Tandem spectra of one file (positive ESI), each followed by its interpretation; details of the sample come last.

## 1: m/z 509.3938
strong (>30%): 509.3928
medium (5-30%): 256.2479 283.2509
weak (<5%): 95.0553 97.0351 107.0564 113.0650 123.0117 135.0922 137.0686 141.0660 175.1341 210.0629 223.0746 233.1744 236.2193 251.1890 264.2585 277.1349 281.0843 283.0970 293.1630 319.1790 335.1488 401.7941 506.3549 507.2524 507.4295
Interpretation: Small ions: 141.0660 C6H9N2O2+, 135.0922 C8H11N2+. tR 598 s.

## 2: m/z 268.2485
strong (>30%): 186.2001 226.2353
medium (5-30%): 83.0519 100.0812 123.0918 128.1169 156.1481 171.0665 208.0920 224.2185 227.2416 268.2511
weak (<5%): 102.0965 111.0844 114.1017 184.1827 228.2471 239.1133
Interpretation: Small ions: 123.0918 C7H11N2+. tR 729 s.

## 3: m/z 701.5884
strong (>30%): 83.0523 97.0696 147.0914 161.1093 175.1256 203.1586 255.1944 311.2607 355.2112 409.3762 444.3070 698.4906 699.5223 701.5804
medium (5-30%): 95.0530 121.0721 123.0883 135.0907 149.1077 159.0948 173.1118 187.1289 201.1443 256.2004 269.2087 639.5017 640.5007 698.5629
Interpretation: Small ions: 149.1077 C9H13N2+. tR 629 s.

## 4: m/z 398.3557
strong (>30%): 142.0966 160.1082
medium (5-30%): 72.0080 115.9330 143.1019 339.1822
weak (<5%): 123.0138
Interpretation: Small ions: 160.1082 C6H14N3O2+, 72.0080 C2H2NO2+. tR 520 s.

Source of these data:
Species: Lobophytum sp.
Mass spectrometer: maXis
Sample metadata: material: soft coral extract
Study: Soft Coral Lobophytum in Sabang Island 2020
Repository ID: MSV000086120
